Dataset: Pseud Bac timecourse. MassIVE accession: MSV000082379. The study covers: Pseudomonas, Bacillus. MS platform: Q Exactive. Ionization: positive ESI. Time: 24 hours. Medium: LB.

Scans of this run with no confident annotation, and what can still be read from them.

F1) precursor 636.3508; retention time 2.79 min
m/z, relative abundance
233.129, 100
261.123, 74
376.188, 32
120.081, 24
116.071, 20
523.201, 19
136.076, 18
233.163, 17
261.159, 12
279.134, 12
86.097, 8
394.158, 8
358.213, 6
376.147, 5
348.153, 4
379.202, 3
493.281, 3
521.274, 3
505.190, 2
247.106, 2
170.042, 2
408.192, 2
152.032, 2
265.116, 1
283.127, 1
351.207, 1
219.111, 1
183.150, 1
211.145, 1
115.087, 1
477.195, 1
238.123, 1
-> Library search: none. Formula: undetermined. Low-mass fragments fit 136.076 C8H10NO+, 120.081 C8H10N+, 116.071 C5H10NO2+, 86.097 C5H12N+. Possible markers: 136.076 (tyrosine immonium), 120.081 (phenylalanine immonium).

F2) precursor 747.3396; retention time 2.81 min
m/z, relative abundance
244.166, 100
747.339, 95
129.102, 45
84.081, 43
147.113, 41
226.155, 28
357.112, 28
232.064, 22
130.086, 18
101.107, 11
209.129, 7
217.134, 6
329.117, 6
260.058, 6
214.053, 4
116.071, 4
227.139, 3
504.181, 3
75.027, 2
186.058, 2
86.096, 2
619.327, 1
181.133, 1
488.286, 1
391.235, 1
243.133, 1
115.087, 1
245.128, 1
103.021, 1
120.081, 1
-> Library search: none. Formula: undetermined. Low-mass fragments fit 147.113 C6H15N2O2+, 130.086 C6H12NO2+, 129.102 C6H13N2O+, 101.107 C5H13N2+, 84.081 C5H10N+. Possible markers: 84.081 (lysine or pipecolate immonium).

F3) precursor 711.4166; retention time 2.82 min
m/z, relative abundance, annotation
711.417, 100, C34H56N8NaO7+ (precursor)
598.333, 28, 
455.274, 14, 
501.280, 11, 
388.196, 5, C17H27N5NaO4+
348.190, 3, 
461.273, 3, 
251.136, 2, 
597.348, 1, C28H46N8NaO5+
291.143, 1, 
132.053, 1, C5H7N3Na+
483.269, 1, 
138.053, 1, 
245.137, 1, 
387.211, 1, 
110.071, 1, 
369.200, 1, 
342.192, 1, 
459.261, 1, 
-> C34H56N8NaO7+; most likely C34H56N8O7 as [M+Na]+. No structure assigned. (p = 0.99).
Structure candidates for C34H56N8O7 [M+Na]+, most likely first: 0.27 CC(C)CC(NC(=O)C1CCCN1C(=O)C(CC(C)C)NC(=O)C1CCCN1C(=O)C(CC(C)C)NC(=O)C(N)Cc1cnc[nH]1)C(=O)O | 0.73 none of these

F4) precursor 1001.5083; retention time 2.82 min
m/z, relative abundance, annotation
155.082, 100, C7H11N2O2+
183.149, 99, C10H19N2O+
337.223, 80, 
230.114, 68, 
252.135, 39, C12H18N3O3+
120.081, 38, C8H10N+
136.076, 37, C8H10NO+
365.218, 35, 
233.129, 29, C13H17N2O2+
217.134, 25, C13H17N2O+
1001.509, 24, C50H69N10O12+ (precursor)
594.324, 22, 
261.123, 19, C14H17N2O3+
240.171, 18, C12H22N3O2+
127.087, 16, C6H11N2O+
245.128, 13, C14H17N2O2+
772.400, 12, 
213.087, 10, C9H13N2O4+
301.191, 10, C18H25N2O2+
211.144, 9, C11H19N2O2+
390.181, 8, C23H24N3O3+
204.139, 8, C13H18NO+
86.097, 8, C5H12N+
183.076, 5, C8H11N2O3+
133.061, 4, C4H9N2O3+
98.060, 4, 
115.087, 3, 
229.154, 3, 
408.192, 3, 
224.140, 3, 
268.165, 3, 
399.204, 3, 
721.819, 3, 
984.475, 3, 
484.287, 2, 
329.182, 2, 
-> Tentatively CCC(C)C(NC(=O)C1CCCN1C(=O)CNC(=O)C1CCCN1C(=O)C(Cc1ccccc1)NC(=O)C1CCCN1C(=O)C(N)Cc1ccc(O)cc1)C(=O)N1CCCC1C(=O)NC(CC(N)=O)C(=O)O or a related isomer (C50H68N10O12, [M+H]+). (p = 0.52).
Structure candidates for C50H68N10O12 [M+H]+, most likely first: 0.39 CCC(C)C(NC(=O)C1CCCN1C(=O)CNC(=O)C1CCCN1C(=O)C(Cc1ccccc1)NC(=O)C1CCCN1C(=O)C(N)Cc1ccc(O)cc1)C(=O)N1CCCC1C(=O)NC(CC(N)=O)C(=O)O | 0.61 none of these

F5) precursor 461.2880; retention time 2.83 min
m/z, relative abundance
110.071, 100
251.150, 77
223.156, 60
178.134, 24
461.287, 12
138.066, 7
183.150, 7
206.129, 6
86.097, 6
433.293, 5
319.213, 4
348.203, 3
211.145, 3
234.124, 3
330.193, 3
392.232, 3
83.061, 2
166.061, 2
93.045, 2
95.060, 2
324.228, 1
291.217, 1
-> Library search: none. Formula: undetermined. Low-mass fragments fit 138.066 C6H8N3O+, 110.071 C5H8N3+, 86.097 C5H12N+. Possible markers: 110.071 (histidine immonium).

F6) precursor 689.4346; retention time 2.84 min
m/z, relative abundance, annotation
229.155, 100, C11H21N2O3+
110.071, 43, C5H8N3+
251.150, 42, C12H19N4O2+
223.156, 38, C11H19N4O+
689.435, 17, C34H57N8O7+ (precursor)
439.291, 15, 
178.134, 14, C10H16N3+
183.149, 11, C10H19N2O+
461.287, 10, C23H37N6O4+
211.144, 8, C11H19N2O2+
138.066, 5, C6H8N3O+
206.129, 5, C11H16N3O+
86.097, 4, C5H12N+
342.240, 2, 
166.061, 2, 
234.124, 2, 
552.375, 1, 
433.292, 1, 
83.061, 1, 
319.213, 1, 
330.191, 1, 
348.203, 1, 
-> Tentatively CC(C)CC(NC(=O)C1CCCN1C(=O)C(CC(C)C)NC(=O)C1CCCN1C(=O)C(CC(C)C)NC(=O)C(N)Cc1cnc[nH]1)C(=O)O or a related isomer (C34H56N8O7, [M+H]+). (p = 0.51).
Structure candidates for C34H56N8O7 [M+H]+, most likely first: 0.31 CC(C)CC(NC(=O)C1CCCN1C(=O)C(CC(C)C)NC(=O)C1CCCN1C(=O)C(CC(C)C)NC(=O)C(N)Cc1cnc[nH]1)C(=O)O | 0.04 CC(C)CC(N)C(=O)NC(Cc1cnc[nH]1)C(=O)NC(CC(C)C)C(=O)N1CCCC1C(=O)NC(CC(C)C)C(=O)N1CCCC1C(=O)O | 0.65 none of these

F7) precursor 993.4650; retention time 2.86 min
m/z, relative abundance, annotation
233.129, 100, C13H17N2O2+
261.123, 86, C14H17N2O3+
230.077, 42, C8H12N3O5+
376.187, 41, 
116.071, 28, C5H10NO2+
618.290, 26, 
358.137, 26, 
86.097, 25, C5H12N+
101.071, 23, C4H9N2O+
505.206, 22, 
247.104, 20, C8H15N4O5+
120.081, 20, C8H10N+
136.076, 19, C8H10NO+
279.133, 14, C14H19N2O4+
584.234, 14, 
323.098, 13, 
226.083, 13, 
601.259, 13, 
84.045, 12, C4H6NO+
184.072, 12, C7H10N3O3+
185.056, 12, C7H9N2O4+
212.067, 12, 
231.114, 11, C13H15N2O2+
340.125, 11, 
243.110, 10, 
341.110, 10, 
443.158, 9, 
460.184, 8, 
389.219, 8, 
488.177, 8, 
248.139, 8, C13H18N3O2+
230.129, 8, C13H16N3O+
229.094, 8, 
573.265, 8, 
202.083, 7, 
233.165, 7, C14H21N2O+
-> C47H65N10O14+; most likely C47H64N10O14 as [M+H]+. No structure assigned. (p = 0.72)

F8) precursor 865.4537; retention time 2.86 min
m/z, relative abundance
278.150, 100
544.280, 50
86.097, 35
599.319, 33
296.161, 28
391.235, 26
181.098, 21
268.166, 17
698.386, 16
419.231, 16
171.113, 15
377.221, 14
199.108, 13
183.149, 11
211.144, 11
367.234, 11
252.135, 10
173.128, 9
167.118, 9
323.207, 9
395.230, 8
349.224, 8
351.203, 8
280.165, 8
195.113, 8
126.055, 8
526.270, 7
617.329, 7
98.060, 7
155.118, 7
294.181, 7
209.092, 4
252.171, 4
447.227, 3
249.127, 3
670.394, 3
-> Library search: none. Formula: undetermined. Low-mass fragments fit 173.128 C8H17N2O2+, 171.113 C8H15N2O2+, 167.118 C9H15N2O+, 155.118 C8H15N2O+, 126.055 C6H8NO2+, 98.060 C5H8NO+, 86.097 C5H12N+. Possible markers: 86.097 (leucine or isoleucine immonium).

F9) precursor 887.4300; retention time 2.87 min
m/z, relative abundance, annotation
887.429, 100, C42H63N8O11S+ (precursor)
756.396, 15, C34H58N7O10S+
657.325, 11, 
613.295, 6, 
611.316, 4, 
91.909, 3, 
712.371, 3, 
120.081, 3, C8H10N+
-> Ion formula probably C42H63N8O11S+. Another ion of the same compound would help confirm this. (p = 0.61)

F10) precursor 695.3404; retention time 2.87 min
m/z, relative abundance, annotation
227.103, 100, C10H15N2O4+
120.081, 66, C8H10N+
374.171, 52, C19H24N3O5+
245.129, 51, C14H17N2O2+
695.341, 49, C35H47N6O9+ (precursor)
217.134, 46, C13H17N2O+
326.171, 39, C15H24N3O5+
473.239, 36, C24H33N4O6+
199.108, 34, C9H15N2O3+
445.245, 24, 
223.108, 17, C11H15N2O3+
102.055, 16, C4H8NO2+
620.306, 9, C33H42N5O7+
356.161, 9, C19H22N3O4+
183.113, 8, C9H15N2O2+
592.313, 8, C32H42N5O6+
219.149, 8, C13H19N2O+
84.045, 7, C4H6NO+
229.155, 7, C11H21N2O3+
201.123, 6, C9H17N2O3+
247.144, 6, C14H19N2O2+
548.273, 5, C26H38N5O8+
298.175, 5, 
346.177, 4, C18H24N3O4+
229.118, 4, 
174.128, 3, 
98.060, 2, 
217.084, 2, 
245.154, 2, 
277.116, 1, 
338.150, 1, 
280.165, 1, 
358.177, 1, 
211.108, 1, 
86.097, 1, 
516.405, 1, 
-> C35H47N6O9+; most likely C35H46N6O9 as [M+H]+. No structure assigned. This scan alone may not settle the call. (p = 0.88).
Structure candidates for C35H46N6O9 [M+H]+, most likely first: 0.17 CC(C)C(NC(=O)C(CCC(=O)O)NC(=O)C1CCCN1C(=O)C(N)Cc1ccccc1)C(=O)NC(Cc1ccccc1)C(=O)NCC(=O)O (in silico) | 0.83 none of these

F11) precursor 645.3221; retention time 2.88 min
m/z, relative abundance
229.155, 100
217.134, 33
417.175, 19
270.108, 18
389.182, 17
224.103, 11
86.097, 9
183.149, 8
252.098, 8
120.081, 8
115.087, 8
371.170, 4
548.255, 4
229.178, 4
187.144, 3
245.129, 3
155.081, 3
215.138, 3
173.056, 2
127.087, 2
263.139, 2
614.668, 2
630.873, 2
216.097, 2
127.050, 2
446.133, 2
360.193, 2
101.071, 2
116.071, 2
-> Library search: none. Formula: undetermined. Low-mass fragments fit 120.081 C8H10N+, 115.087 C5H11N2O+, 86.097 C5H12N+.

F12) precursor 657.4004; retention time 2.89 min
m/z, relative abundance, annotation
360.192, 100, C19H26N3O4+
263.139, 57, C14H19N2O3+
199.144, 11, C10H19N2O2+
171.149, 11, C9H19N2O+
126.055, 6, C6H8NO2+
197.128, 6, C10H17N2O2+
459.260, 6, C24H35N4O5+
169.134, 4, C9H17N2O+
98.060, 4, C5H8NO+
195.113, 4, 
166.086, 2, 
296.196, 2, 
120.081, 2, 
167.118, 2, 
395.267, 1, 
298.213, 1, 
324.192, 1, 
-> Likely CC(C)C(N)C(=O)NC(C(=O)NC(C(=O)N1CCCC1C(=O)N1CCCC1C(=O)NC(Cc1ccccc1)C(=O)O)C(C)C)C(C)C or a close isomer (C34H52N6O7, [M+H]+). (p = 0.72).
Structure candidates for C34H52N6O7 [M+H]+, most likely first: 0.72 CC(C)C(N)C(=O)NC(C(=O)NC(C(=O)N1CCCC1C(=O)N1CCCC1C(=O)NC(Cc1ccccc1)C(=O)O)C(C)C)C(C)C | 0.28 none of these

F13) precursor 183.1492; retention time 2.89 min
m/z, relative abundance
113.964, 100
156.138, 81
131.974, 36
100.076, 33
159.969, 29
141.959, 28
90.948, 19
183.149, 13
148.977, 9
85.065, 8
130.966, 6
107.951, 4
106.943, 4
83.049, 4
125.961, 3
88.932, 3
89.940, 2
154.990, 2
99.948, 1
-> Ion formula C10H19N2O+; adduct and structure open. This scan alone may not settle the call. Some main peaks are unassigned, so the spectrum may be mixed.

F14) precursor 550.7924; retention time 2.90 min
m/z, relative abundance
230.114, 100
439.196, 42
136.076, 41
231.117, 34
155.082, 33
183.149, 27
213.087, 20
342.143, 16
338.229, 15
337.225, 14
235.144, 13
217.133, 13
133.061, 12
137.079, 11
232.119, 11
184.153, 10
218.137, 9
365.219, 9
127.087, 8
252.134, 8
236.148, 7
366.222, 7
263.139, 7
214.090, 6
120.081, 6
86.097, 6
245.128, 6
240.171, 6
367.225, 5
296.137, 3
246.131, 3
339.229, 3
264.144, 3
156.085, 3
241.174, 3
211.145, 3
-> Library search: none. Formula: undetermined. Low-mass fragments fit 155.082 C7H11N2O2+, 136.076 C8H10NO+, 127.087 C6H11N2O+, 120.081 C8H10N+, 86.097 C5H12N+. Possible markers: 136.076 (tyrosine immonium).

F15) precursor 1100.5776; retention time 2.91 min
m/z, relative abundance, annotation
183.149, 100, C10H19N2O+
155.081, 92, C7H11N2O2+
337.223, 87, 
230.113, 63, C9H16N3O4+
217.134, 48, C13H17N2O+
252.134, 39, C12H18N3O3+
594.325, 37, 
365.219, 36, 
136.076, 25, C8H10NO+
245.128, 23, C14H17N2O2+
235.144, 23, C13H19N2O2+
240.170, 21, C12H22N3O2+
263.139, 20, C14H19N2O3+
120.081, 10, C8H10N+
127.086, 9, C6H11N2O+
213.087, 9, C9H13N2O4+
838.446, 6, 
211.144, 6, C11H19N2O2+
133.061, 6, C4H9N2O3+
183.076, 6, C8H11N2O3+
169.133, 5, C9H17N2O+
577.299, 5, 
360.192, 5, 
871.473, 4, 
1100.570, 4, C55H78N11O13+ (precursor)
197.128, 4, C10H17N2O2+
609.340, 4, 
399.203, 4, 
233.128, 4, 
115.087, 4, 
268.166, 4, 
224.140, 4, 
86.096, 3, 
261.123, 3, 
434.278, 3, 
250.155, 3, 
-> Tentatively CCC(C)C(NC(=O)C1CCCN1C(=O)CNC(=O)C1CCCN1C(=O)C(Cc1ccccc1)NC(=O)C1CCCN1C(=O)C(Cc1ccc(O)cc1)NC(=O)C(N)C(C)C)C(=O)N1CCCC1C(=O)NC(CC(N)=O)C(=O)O or a related isomer (C55H77N11O13, [M+H]+). (p = 0.51).
Structure candidates for C55H77N11O13 [M+H]+, most likely first: 0.20 CCC(C)C(NC(=O)C1CCCN1C(=O)CNC(=O)C1CCCN1C(=O)C(Cc1ccccc1)NC(=O)C1CCCN1C(=O)C(Cc1ccc(O)cc1)NC(=O)C(N)C(C)C)C(=O)N1CCCC1C(=O)NC(CC(N)=O)C(=O)O | 0.80 none of these
